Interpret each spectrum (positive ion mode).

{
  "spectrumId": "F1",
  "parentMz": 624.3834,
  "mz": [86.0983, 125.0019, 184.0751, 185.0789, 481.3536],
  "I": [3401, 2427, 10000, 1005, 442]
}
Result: Tentatively the lipid PC 22:1;O2 (C30H58NO10P, [M+H]+). (p = 0.91). RT 193 s.
Fragment ions: 481.3536 = C28H49O6+; 184.0751 = C12H10NO+

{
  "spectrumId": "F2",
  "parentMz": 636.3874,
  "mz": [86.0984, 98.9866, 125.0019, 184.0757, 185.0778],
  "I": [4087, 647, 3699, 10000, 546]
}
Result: Ion formula C31H59NO10P+; adduct and structure open. Class: Glycerophospholipids. This scan alone may not settle the call. (p = 0.93). RT 182 s.
Fragment ions: 184.0757 = C12H10NO+

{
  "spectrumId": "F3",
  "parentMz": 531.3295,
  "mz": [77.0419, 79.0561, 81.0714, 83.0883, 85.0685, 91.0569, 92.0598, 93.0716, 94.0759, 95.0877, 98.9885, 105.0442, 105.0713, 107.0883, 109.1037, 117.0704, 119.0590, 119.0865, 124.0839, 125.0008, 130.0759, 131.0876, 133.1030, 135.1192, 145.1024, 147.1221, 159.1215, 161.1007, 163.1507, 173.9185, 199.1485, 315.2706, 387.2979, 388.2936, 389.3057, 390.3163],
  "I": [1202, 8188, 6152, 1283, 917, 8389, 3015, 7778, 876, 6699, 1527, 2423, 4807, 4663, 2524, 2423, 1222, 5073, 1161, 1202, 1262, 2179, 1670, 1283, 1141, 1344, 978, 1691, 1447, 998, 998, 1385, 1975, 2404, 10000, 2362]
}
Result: Best ion formula, uncertain: C27H49NO7P+. What was isolated is the M+1 isotope of that ion. RT 185 s.

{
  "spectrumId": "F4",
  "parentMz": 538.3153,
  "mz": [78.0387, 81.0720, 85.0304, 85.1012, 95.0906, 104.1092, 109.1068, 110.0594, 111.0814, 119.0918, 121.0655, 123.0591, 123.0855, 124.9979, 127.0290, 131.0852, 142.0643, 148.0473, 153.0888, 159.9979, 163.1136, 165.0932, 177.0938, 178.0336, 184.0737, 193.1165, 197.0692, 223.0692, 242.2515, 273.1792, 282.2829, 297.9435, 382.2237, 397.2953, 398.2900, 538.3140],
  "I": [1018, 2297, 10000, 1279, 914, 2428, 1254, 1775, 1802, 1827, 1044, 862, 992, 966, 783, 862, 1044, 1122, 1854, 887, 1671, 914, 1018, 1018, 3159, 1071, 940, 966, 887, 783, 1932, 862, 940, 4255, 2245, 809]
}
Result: Best ion formula, uncertain: C25H49NO9P+. RT 187 s.

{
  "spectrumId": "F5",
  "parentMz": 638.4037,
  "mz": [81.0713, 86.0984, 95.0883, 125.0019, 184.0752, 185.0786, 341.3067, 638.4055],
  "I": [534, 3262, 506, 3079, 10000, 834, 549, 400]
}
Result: Tentatively the lipid PC 23:1;O2 (C31H60NO10P, [M+H]+). (p = 0.61). RT 199 s.
Fragment ions: 638.4055 = precursor; 341.3067 = C21H41O3+; 184.0752 = C12H10NO+; 81.0713 = C6H9+

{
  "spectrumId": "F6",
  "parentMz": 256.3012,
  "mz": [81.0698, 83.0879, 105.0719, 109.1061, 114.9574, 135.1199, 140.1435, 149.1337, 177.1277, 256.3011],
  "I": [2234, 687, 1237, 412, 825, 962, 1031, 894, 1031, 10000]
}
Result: Best ion formula, uncertain: C17H38N+. This scan alone may not settle the call. RT 190 s.

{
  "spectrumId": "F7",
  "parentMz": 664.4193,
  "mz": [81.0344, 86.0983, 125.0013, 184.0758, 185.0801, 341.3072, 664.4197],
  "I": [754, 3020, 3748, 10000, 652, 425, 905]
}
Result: Best ion formula, uncertain: C33H63NO10P+. RT 200 s.
Fragment ions: 664.4197 = precursor; 341.3072 = C21H41O3+; 184.0758 = C12H10NO+; 81.0344 = C5H5O+

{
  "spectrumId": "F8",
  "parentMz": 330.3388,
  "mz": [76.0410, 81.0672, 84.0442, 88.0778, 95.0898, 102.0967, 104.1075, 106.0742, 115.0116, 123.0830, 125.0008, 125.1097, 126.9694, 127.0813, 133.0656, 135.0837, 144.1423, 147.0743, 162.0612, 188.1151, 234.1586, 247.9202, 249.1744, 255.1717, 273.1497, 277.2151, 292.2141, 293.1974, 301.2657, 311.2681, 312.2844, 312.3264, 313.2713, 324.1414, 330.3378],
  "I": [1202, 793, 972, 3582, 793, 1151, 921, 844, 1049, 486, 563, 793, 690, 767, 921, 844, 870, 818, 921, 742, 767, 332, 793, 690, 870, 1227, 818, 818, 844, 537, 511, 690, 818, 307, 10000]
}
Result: Best ion formula, uncertain: C20H44NO2+. This scan alone may not settle the call. RT 180 s.

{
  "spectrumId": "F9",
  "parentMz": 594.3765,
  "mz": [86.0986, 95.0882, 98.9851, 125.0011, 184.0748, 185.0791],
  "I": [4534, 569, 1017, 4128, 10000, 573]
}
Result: Tentatively the lipid PC 21:1;O (C29H56NO9P, [M+H]+). (p = 0.51). RT 192 s.
Fragment ions: 98.9851 = H4O4P+

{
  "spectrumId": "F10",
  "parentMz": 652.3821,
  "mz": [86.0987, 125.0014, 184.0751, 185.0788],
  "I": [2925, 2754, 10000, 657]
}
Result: Best ion formula, uncertain: C31H59NO11P+. RT 187 s.
Fragment ions: 184.0751 = C12H10NO+

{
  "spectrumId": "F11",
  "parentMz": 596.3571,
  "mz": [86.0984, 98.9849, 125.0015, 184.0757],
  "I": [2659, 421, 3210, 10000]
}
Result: Likely the lipid PC 20:1;O2 (C28H54NO10P, [M+H]+). (p = 0.77). RT 186 s.
Fragment ions: 184.0757 = C12H10NO+; 98.9849 = H4O4P+

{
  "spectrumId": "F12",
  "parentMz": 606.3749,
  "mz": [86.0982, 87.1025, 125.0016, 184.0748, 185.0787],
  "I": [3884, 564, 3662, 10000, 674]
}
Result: Tentatively the lipid PC 22:2;O (C30H56NO9P, [M+H]+). (p = 0.55). RT 193 s.

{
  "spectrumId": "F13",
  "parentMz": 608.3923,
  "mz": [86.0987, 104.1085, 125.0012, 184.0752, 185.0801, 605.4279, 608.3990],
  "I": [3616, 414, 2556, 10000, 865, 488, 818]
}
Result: Tentatively the lipid PC 22:1;O (C30H58NO9P, [M+H]+). (p = 0.64). RT 197 s.
Fragment ions: 608.3990 = precursor; 184.0752 = C12H10NO+

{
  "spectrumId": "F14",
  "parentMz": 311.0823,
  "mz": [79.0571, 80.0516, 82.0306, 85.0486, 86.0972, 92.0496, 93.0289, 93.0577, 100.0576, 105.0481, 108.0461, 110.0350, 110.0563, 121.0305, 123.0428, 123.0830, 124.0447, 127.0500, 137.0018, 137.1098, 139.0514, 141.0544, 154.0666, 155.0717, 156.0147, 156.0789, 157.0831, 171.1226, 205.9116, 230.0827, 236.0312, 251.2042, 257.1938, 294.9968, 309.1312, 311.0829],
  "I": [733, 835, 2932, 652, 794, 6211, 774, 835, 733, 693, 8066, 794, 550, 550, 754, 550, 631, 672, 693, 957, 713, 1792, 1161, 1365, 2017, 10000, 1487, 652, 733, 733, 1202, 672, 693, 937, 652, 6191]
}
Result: [M+H]+ of C12H14N4O4S, probably Sulfadimethoxine, COc1cc(NS(=O)(=O)c2ccc(N)cc2)nc(OC)n1. Class: Benzene and substituted derivatives. (p = 0.76). RT 184 s.
Candidates for C12H14N4O4S [M+H]+, with the chance of each: 0.76 Sulfadimethoxine, COc1cc(NS(=O)(=O)c2ccc(N)cc2)nc(OC)n1; 0.19 sulphamoprine, COc1cc(OC)nc(NS(=O)(=O)c2ccc(N)cc2)n1; 0.05 something else
Fragment ions: 311.0829 = precursor; 155.0717 = C8H11O3+; 154.0666 = C11H8N+; 141.0544 = C7H9O3+; 139.0514 = C6H7N2O2+ (*c1cc(OC)nc(OC)n1); 137.0018 = C2H5N2O3S+; 127.0500 = C5H7N2O2+; 110.0350 = C4H4N3O+; 105.0481 = C3H9N2S+; 92.0496 = C6H6N+ (*c1ccc(N)cc1)

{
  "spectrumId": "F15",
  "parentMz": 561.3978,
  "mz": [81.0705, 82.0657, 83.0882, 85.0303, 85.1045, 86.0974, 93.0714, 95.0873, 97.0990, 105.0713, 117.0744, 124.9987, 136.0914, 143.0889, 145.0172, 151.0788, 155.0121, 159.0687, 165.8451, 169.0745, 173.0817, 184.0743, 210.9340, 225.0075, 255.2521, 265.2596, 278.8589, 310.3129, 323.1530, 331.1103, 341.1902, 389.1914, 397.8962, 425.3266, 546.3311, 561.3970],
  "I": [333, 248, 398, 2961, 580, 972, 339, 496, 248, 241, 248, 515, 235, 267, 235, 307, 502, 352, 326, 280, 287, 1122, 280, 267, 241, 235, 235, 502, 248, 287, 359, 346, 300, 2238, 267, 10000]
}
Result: By mass alone: 86.0974 C5H12N+, 82.0657 C5H8N+, 81.0705 C6H9+. RT 201 s.

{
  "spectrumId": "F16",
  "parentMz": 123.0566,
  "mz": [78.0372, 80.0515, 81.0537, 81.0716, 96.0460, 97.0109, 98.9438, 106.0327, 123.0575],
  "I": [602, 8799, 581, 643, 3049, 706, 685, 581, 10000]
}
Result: Precursor loses HCN to 96.0460, HNCO to 80.0515. RT 198 s.

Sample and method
MS platform: maXis
Run type: blank
Dataset: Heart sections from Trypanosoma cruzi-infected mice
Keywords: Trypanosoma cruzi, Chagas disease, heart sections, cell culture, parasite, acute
